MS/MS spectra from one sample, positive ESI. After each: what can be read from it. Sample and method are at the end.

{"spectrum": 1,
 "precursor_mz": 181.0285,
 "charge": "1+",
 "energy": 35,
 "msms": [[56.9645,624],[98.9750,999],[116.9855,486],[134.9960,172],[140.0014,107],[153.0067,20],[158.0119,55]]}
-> Reads as inorganic or metal-containing ion. tR 9.5 min.

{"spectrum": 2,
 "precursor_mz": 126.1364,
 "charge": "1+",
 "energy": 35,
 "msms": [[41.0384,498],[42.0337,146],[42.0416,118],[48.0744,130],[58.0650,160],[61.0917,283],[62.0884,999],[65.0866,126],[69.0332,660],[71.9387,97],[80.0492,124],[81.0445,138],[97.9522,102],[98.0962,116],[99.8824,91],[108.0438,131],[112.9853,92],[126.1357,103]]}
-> Not annotated. The spectrum may be mixed. tR 9.5 min.

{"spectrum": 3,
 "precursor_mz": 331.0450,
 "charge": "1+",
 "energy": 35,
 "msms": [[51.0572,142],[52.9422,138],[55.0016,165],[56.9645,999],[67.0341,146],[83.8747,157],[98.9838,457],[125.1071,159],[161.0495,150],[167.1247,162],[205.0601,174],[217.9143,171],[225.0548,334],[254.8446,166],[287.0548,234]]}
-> Precursor loses CO2 to 287.0548. Low-mass fragments fit 125.1071 C7H13N2+. tR 9.5 min.

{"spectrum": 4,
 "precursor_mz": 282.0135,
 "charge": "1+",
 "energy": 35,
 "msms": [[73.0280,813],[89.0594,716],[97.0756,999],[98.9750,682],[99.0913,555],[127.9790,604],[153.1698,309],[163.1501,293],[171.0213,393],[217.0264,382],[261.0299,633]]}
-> Reads as inorganic or metal-containing ion. A better scan would help confirm this. tR 9.4 min.

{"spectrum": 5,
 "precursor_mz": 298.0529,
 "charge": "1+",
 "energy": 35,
 "msms": [[55.0176,238,"C3H3O+"],[74.0056,209,"C2H4NS+"],[74.0234,134,"C2H4NO2+"],[76.0213,139,"C2H6NS+"],[76.0389,58,"C2H6NO2+"],[84.0441,179,"C4H6NO+"],[85.0394,559,"C3H5N2O+"],[87.0438,47],[92.0162,219,"C2H6NOS+"],[98.9750,216,"H3O4S+"],[99.0551,79,"C4H7N2O+"],[105.0004,63,"C3H5O2S+"],[112.0390,271,"C5H6NO2+"],[113.0342,135,"C4H5N2O2+"],[116.9857,52],[120.0109,111,"C3H6NO2S+"],[122.0268,525,"C3H8NO2S+"],[130.0496,869,"C5H8NO3+"],[131.0448,396,"C4H7N2O3+"],[131.9932,57],[145.0606,114,"C5H9N2O3+"],[151.9834,72,"C3H6NO2S2+"],[153.9990,45,"C3H8NO2S2+"],[160.0057,64,"C5H6NO3S+"],[162.0218,59,"C5H8NO3S+"],[177.0326,999,"C5H9N2O3S+"],[235.0207,91,"C7H11N2O3S2+ loss of CH5NO2"],[298.0528,85,"C8H16N3O5S2+ precursor"]]}
-> Likely Cystinylglycine, NC(CSSCC(N)C(=O)NCC(=O)O)C(=O)O or a close isomer (C8H15N3O5S2, [M+H]+). tR 9.5 min.
Structure candidates for C8H15N3O5S2 [M+H]+, most likely first: Cystinylglycine, NC(CSSCC(N)C(=O)NCC(=O)O)C(=O)O, p=0.83; NCC(=O)NC(CSSCC(N)C(=O)O)C(=O)O, p=0.04; something else, p=0.13

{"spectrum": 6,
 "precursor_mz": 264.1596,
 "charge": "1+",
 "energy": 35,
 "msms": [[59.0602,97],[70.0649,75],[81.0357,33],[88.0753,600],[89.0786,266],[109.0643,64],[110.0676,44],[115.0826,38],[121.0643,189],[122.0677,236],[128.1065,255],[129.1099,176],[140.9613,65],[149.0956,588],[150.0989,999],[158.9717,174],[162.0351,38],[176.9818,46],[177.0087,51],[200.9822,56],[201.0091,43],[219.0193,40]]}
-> Likely formula C15H21NO3 ([M+H]+, ion C15H22NO3+). Some main peaks are unassigned, so the spectrum may be mixed. tR 9.5 min.

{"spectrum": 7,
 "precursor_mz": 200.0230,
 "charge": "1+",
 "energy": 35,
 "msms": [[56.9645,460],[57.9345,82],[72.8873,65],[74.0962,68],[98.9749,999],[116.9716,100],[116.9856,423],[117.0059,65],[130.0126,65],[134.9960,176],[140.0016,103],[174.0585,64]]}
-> Reads as inorganic or metal-containing ion. tR 9.5 min.

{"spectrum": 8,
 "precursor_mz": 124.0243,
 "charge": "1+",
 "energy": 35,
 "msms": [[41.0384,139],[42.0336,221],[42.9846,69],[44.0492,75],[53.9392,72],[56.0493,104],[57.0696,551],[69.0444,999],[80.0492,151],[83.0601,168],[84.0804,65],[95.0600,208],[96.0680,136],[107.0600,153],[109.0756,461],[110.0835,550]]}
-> Low-mass fragments fit 69.0444 C3H5N2+. tR 9.5 min.

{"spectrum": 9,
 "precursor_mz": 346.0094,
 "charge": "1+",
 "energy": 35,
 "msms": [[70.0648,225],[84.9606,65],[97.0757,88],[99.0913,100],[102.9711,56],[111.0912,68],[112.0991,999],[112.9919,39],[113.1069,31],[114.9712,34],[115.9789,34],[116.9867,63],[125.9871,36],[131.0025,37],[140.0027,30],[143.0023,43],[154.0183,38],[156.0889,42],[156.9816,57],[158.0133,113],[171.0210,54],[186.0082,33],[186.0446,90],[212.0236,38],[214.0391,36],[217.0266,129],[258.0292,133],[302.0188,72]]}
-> Reads as metal adduct ion. tR 9.4 min.

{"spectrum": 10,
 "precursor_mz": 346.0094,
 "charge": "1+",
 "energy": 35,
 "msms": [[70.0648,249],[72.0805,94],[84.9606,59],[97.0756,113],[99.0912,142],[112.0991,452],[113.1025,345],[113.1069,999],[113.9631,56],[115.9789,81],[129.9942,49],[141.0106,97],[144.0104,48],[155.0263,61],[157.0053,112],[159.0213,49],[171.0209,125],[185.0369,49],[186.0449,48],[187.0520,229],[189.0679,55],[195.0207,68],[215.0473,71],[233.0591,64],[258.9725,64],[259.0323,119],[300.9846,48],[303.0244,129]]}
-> Reads as metal adduct ion. A better scan would help confirm this. tR 9.5 min.

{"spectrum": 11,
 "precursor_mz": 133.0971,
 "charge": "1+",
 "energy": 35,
 "msms": [[70.0648,999,"C4H8N+ loss of CH5NO2"],[116.0702,86,"C5H10NO2+ loss of NH3"]]}
-> Likely Ornithine, NCCCC(N)C(=O)O (C5H12N2O2, [M+H]+). Likely class: Carboxylic acids and derivatives. tR 9.5 min.
Structure candidates for C5H12N2O2 [M+H]+, most likely first: Ornithine, NCCCC(N)C(=O)O, p=0.83; something else, p=0.17

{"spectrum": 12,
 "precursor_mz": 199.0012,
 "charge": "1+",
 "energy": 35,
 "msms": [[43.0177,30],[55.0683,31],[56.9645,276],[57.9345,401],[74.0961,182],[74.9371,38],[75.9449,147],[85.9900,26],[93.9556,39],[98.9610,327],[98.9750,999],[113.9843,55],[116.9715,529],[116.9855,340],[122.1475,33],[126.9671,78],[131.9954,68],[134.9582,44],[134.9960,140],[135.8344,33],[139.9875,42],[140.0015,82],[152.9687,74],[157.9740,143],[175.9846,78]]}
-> Reads as inorganic or metal-containing ion. tR 9.5 min.

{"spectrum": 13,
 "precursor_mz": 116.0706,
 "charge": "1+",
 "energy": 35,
 "msms": [[70.0648,999,"C4H8N+ pyrrolinium (proline/pyrrolidine immonium)"],[116.0701,60,"C5H10NO2+ precursor"]]}
-> Likely Proline, O=C(O)C1CCCN1 (C5H9NO2, [M+H]+). Likely class: Carboxylic acids and derivatives. A better scan would help confirm this. tR 9.5 min.
Structure candidates for C5H9NO2 [M+H]+, most likely first: Proline, O=C(O)C1CCCN1, p=0.86; something else, p=0.14

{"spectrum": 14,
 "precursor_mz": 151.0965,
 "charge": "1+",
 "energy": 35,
 "msms": [[42.0336,37],[45.0333,999,"C2H5O+"],[89.0594,78,"C4H9O2+ (piece *CCOCCO)"]]}
-> Likely Triethylene glycol, OCCOCCOCCO (C6H14O4, [M+H]+). Likely class: Organooxygen compounds. tR 9.5 min.
Structure candidates for C6H14O4 [M+H]+, most likely first: Triethylene glycol, OCCOCCOCCO, p=0.77; something else, p=0.23

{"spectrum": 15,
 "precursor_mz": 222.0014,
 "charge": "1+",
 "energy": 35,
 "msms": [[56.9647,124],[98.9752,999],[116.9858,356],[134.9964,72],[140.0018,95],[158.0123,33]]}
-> Reads as inorganic or metal-containing ion. tR 9.5 min.

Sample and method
Organism: Homo sapiens
Mass spectrometer: Thermo Orbitrap Fusion Lumos Tribrid
This injection: treatment: CD19 CAR T cell therapy; material: bone marrow serum; clinical group: leukemia, short-term responder to CD19 CAR T therapy; time: day 28 after CAR T infusion; method: HILIC positive; outcome: Short term responders
Dataset: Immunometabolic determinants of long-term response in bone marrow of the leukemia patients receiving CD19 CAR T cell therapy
